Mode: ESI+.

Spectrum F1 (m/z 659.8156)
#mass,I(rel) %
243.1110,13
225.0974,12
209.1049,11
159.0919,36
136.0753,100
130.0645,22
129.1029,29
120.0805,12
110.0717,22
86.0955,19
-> Low-mass fragments fit 159.0919 C10H11N2+, 130.0645 C9H8N+, 120.0805 C8H10N+. Possible markers: 159.0919 (tryptophan immonium), 130.0645 (indole methylene). RT = 4.5 min

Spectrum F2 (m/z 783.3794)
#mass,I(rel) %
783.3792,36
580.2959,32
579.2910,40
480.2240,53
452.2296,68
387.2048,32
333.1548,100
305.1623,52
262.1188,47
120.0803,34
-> Low-mass fragments fit 120.0803 C8H10N+. Possible markers: 120.0803 (phenylalanine immonium). RT = 4.5 min

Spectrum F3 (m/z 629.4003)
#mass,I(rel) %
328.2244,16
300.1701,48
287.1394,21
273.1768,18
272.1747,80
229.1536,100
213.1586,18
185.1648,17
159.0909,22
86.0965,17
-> Low-mass fragments fit 159.0909 C10H11N2+, 86.0965 C5H12N+. Possible markers: 159.0909 (tryptophan immonium), 86.0965 (leucine or isoleucine immonium). RT = 4.6 min

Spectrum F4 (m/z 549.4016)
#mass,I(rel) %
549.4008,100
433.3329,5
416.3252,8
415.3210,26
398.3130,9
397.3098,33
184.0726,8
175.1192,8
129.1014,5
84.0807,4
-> Low-mass fragments fit 84.0807 C5H10N+. RT = 4.6 min

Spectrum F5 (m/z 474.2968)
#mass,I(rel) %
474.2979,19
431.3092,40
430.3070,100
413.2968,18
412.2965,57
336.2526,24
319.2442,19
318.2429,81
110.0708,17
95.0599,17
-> Precursor loses CO2 to 430.3070. Low-mass fragments fit 110.0708 C5H8N3+, 95.0599 C5H7N2+. Possible markers: 110.0708 (histidine immonium). RT = 4.7 min

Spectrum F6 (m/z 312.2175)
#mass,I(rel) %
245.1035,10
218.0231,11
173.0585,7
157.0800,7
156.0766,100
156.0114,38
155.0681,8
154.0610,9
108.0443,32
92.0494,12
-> Low-mass fragments fit 108.0443 C6H6NO+, 92.0494 C6H6N+. RT = 4.7 min

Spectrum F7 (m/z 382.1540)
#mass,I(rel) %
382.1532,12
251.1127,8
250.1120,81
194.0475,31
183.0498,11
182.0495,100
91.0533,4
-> Likely CSc1nc(NCC=C(C)C)c2ncn(C3OC(CO)C(O)C3O)c2n1 (C16H23N5O4S, [M+H]+). Estimated probability 0.77. RT = 5.0 min.
Structure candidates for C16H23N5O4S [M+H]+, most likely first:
  CSc1nc(NCC=C(C)C)c2ncn(C3OC(CO)C(O)C3O)c2n1: 77%
  something else: 23%
Fragment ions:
  91.0533 C7H7+
  182.0495 C6H8N5S+
  194.0475 C6H12NO4S+ loss of C10H12N4
  250.1120 C11H16N5S+ (piece *n1cnc2c(NCC=C(C)C)nc(SC)nc21)
  382.1532 C16H24N5O4S+ precursor

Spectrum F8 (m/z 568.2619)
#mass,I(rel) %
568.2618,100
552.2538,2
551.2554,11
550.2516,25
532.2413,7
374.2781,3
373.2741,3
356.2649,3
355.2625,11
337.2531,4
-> Precursor loses H2O to 550.2516, 2 H2O to 532.2413. RT = 5.2 min

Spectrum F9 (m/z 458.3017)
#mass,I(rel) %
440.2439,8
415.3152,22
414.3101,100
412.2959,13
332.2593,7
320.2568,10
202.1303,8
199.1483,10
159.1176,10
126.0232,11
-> Ion C26H40N3O4+, likely [M+H]+ of C26H39N3O4; structure open. Estimated probability 0.78. RT = 5.3 min.
Fragment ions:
  159.1176 C12H15+
  199.1483 C15H19+
  320.2568 C20H34NO2+ loss of C6H6N2O2
  332.2593 C21H34NO2+ loss of C5H6N2O2
  412.2959 C25H38N3O2+ loss of CH2O2
  414.3101 C25H40N3O2+ loss of CO2

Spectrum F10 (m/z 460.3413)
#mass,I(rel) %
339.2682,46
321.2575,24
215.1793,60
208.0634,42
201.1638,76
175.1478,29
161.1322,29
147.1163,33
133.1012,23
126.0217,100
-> Low-mass fragments fit 161.1322 C12H17+, 147.1163 C11H15+, 133.1012 C10H13+. RT = 5.3 min

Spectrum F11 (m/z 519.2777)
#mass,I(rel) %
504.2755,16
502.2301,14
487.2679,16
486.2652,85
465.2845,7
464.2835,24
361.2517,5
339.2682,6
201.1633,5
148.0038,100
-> Tentative composition C27H44NaO6S+. This ion alone may not settle the call. Some main peaks are unassigned, so the spectrum may be mixed. RT = 5.4 min

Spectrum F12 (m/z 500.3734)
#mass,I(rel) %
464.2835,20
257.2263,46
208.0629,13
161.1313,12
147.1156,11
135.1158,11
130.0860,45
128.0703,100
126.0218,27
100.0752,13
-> Tentative composition C31H50NO4+. Estimated probability 0.58. RT = 5.6 min.
Fragment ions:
  100.0752 C5H10NO+
  128.0703 C6H10NO2+
  130.0860 C6H12NO2+
  135.1158 C10H15+
  147.1156 C11H15+
  161.1313 C12H17+
  257.2263 C19H29+

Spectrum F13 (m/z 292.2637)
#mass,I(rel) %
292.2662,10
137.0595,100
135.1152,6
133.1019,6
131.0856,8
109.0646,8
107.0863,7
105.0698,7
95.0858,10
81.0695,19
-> The ion is C19H34NO+. This ion alone may not settle the call. Some main peaks are unassigned, so the spectrum may be mixed. RT = 5.6 min

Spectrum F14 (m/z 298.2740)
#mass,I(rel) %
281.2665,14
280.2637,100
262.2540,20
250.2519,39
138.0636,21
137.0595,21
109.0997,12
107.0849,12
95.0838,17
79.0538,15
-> Ion C18H36NO2+, likely [M+H]+ of C18H35NO2; structure open. Estimated probability 0.72. RT = 5.6 min.
Fragment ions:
  79.0538 C6H7+
  107.0849 C8H11+ loss of C10H25NO2
  250.2519 C17H32N+ loss of CH4O2
  280.2637 C18H34NO+ loss of H2O

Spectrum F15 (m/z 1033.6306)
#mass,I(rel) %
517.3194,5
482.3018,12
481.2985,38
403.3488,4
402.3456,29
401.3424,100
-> Tentative composition C54H97O14S2+. Estimated probability 0.74. RT = 6.0 min

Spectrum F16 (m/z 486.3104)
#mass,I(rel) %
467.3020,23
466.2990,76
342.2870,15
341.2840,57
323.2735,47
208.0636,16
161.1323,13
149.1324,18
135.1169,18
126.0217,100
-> Low-mass fragments fit 161.1323 C12H17+, 149.1324 C11H17+, 135.1169 C10H15+. RT = 6.0 min

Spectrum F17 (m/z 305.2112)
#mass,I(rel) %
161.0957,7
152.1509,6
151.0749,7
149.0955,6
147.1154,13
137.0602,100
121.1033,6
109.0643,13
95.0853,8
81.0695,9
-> Ion C19H29O3+, likely [M+H]+ of C19H28O3; structure open. Estimated probability 0.88. RT = 6.1 min.
Structure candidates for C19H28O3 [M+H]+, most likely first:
  [8]-Shogaol, CCCCCCCC=CC(=O)CCc1ccc(O)c(OC)c1: 13%
  something else: 87%
Fragment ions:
  81.0695 C6H9+
  95.0853 C7H11+
  109.0643 C7H9O+ loss of C12H20O2
  137.0602 C8H9O2+ loss of C11H20O
  149.0955 C10H13O+ loss of C9H16O2
  151.0749 C9H11O2+ loss of C10H18O
  161.0957 C11H13O+ loss of C8H16O2

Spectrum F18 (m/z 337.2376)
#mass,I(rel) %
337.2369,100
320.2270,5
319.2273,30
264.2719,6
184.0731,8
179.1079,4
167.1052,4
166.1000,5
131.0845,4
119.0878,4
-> The ion is C20H33O4+. This scan alone may not settle the call. Estimated probability 0.96. RT = 6.3 min.
Fragment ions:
  131.0845 C10H11+
  184.0731 C9H12O4+•
  319.2273 C20H31O3+ loss of H2O
  337.2369 C20H33O4+ precursor

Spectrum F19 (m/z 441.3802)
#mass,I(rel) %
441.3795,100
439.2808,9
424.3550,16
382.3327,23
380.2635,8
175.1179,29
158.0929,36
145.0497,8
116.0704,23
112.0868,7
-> Ranked ion formulas (unconfirmed): C24H49N4O3+ 0.96. If right, neutral C24H48N4O3, [M+H]+. Under C24H49N4O3+: fragment formulas: 382.3327 C23H44NO3+, 175.1179 C6H15N4O2+, 158.0929 C6H12N3O2+, 116.0704 C5H10NO2+, 112.0868 C5H10N3+. RT = 6.3 min

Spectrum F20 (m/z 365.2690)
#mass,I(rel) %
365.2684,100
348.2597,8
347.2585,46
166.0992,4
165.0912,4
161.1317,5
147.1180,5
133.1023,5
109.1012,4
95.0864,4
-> Ion C22H37O4+, likely [M+H]+ of C22H36O4; structure open. Estimated probability 0.76. RT = 6.9 min.
Fragment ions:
  95.0864 C7H11+
  109.1012 C8H13+
  161.1317 C12H17+
  165.0912 C10H13O2+
  347.2585 C22H35O3+ loss of H2O
  365.2684 C22H37O4+ precursor

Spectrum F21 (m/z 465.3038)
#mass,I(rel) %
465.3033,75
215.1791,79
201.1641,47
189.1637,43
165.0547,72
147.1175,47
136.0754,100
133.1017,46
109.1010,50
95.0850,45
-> Ion C27H45O4S+, likely [M+H-2H2O]+ of C27H48O6S; structure open. This scan alone may not settle the call. Estimated probability 0.81. RT = 7.0 min.
Structure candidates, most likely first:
  CC(CCCC(C)C1CCC2C3C(O)CC4CC(O)CCC4(C)C3CCC12C)COS(=O)(=O)O as [M+H-2H2O]+ (in silico): 8%
  CC(C)=CCCC(C)C1CCC2C3CC=C4CC(OS(=O)(=O)O)CCC4(C)C3CCC12C as [M+H]+: 6%
  CC(C)C(CCC(C)C1CCC2C3C(O)CC4CC(O)CCC4(C)C3CCC12C)OS(=O)(=O)O as [M+H-2H2O]+: 4%
  something else: 82%
Fragment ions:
  95.0850 C7H11+
  109.1010 C8H13+
  133.1017 C10H13+
  147.1175 C11H15+
  165.0547 C9H9O3+
  189.1637 C14H21+
  201.1641 C15H21+
  215.1791 C16H23+
  465.3033 C27H45O4S+ precursor

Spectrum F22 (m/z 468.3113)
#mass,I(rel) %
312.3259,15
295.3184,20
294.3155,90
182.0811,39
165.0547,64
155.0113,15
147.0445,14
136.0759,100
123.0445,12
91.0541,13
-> A weak lead: FA 20:4 amide of tyrosine, C29H41NO4, [M+H]+. Estimated probability 0.67. RT = 7.3 min.
Fragment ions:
  91.0541 C7H7+
  123.0445 C7H7O2+
  136.0759 C8H10NO+
  147.0445 C9H7O2+
  165.0547 C9H9O3+
  182.0811 C9H12NO3+

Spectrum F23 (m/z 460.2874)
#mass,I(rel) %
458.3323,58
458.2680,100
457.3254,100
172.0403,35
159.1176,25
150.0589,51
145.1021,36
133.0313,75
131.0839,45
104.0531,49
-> No annotation. RT = 7.7 min

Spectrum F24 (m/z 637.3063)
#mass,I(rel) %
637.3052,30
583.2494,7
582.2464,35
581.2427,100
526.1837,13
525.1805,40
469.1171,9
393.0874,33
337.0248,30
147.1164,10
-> Tentative composition C33H51O8P2+. Estimated probability 0.58. RT = 8.3 min.
Structure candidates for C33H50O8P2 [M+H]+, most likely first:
  CC(C)(C)c1ccc(OP2(=O)OCC3(CO2)COP(=O)(Oc2ccc(C(C)(C)C)cc2C(C)(C)C)OC3)c(C(C)(C)C)c1: 47%
  something else: 53%
Fragment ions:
  147.1164 C11H15+
  337.0248 C18H10O5P+
  393.0874 C15H23O8P2+
  469.1171 C21H27O8P2+ loss of C12H24
  525.1805 C25H35O8P2+ loss of C8H16
  581.2427 C29H43O8P2+ loss of C4H8
  637.3052 C33H51O8P2+ precursor

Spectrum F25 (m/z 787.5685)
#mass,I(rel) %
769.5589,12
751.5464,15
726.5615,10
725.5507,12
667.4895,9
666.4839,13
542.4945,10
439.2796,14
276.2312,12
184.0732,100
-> Precursor loses H2O to 769.5589, 2 H2O to 751.5464. RT = 9.3 min

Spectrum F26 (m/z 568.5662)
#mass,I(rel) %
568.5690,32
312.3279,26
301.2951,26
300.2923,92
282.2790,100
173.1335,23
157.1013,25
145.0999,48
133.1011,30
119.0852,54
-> Tentative composition C36H74NO3+. RT = 9.6 min

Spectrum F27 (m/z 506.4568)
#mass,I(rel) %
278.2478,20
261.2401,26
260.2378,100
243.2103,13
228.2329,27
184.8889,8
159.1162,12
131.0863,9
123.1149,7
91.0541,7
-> A weak lead: Cer 32:3;O2, C32H59NO3, [M+H]+. Estimated probability 0.63. RT = 9.7 min.
Fragment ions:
  91.0541 C7H7+
  131.0863 C10H11+
  159.1162 C12H15+
  228.2329 C14H30NO+
  243.2103 C18H27+
  260.2378 C18H30N+
  278.2478 C18H32NO+

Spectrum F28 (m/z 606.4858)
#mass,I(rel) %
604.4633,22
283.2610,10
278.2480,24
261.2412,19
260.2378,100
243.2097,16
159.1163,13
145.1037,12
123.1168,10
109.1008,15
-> Low-mass fragments fit 159.1163 C12H15+, 123.1168 C9H15+, 109.1008 C8H13+. RT = 9.8 min

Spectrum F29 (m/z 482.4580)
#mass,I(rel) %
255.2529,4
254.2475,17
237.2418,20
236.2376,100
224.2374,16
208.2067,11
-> Likely the lipid Cer 30:1;O2 (C30H59NO3, [M+H]+). Estimated probability 0.76. RT = 9.8 min.
Fragment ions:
  224.2374 C15H30N+
  236.2376 C16H30N+
  254.2475 C16H32NO+

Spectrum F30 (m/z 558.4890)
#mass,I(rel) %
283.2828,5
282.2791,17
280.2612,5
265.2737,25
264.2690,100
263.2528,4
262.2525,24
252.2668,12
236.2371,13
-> Ranked ion formulas (unconfirmed): C36H64NO3+ 0.85. If right, neutral C36H63NO3, [M+H]+. Under C36H64NO3+: peaks explained: 282.2791 C18H36NO+, 264.2690 C18H34N+, 262.2525 C18H32N+, 236.2371 C16H30N+. RT = 9.9 min

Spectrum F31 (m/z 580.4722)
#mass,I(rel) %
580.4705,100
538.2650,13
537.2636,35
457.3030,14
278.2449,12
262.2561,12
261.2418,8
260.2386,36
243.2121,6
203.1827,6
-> Tentative composition C38H62NO3+. RT = 9.9 min

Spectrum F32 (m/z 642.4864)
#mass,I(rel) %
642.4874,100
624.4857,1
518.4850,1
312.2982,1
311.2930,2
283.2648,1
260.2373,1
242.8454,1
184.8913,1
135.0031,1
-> Tentative composition C41H65NNaO3+. This ion alone may not settle the call. RT = 9.9 min

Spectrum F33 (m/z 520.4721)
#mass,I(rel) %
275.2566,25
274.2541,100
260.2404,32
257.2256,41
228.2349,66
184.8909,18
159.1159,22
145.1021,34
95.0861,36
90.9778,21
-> Low-mass fragments fit 159.1159 C12H15+, 95.0861 C7H11+. RT = 10.0 min

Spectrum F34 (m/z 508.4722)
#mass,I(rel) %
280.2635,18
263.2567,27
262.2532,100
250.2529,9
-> A weak lead: Cer 32:2;O2, C32H61NO3, [M+H]+. Estimated probability 0.61. RT = 10.1 min.
Fragment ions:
  250.2529 C17H32N+
  262.2532 C18H32N+
  280.2635 C18H34NO+

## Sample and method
Species: Kyphosus
MS platform: maXis
Preparation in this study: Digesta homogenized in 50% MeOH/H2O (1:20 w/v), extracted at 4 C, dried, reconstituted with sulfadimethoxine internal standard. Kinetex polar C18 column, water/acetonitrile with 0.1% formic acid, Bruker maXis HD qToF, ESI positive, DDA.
Material: gut digesta
Method: polar C18, ESI positive, DDA, maXis HD
Extract: 50% MeOH/H2O
Gut section: midgut
Title: Fishgut Samples from Kona June 2019
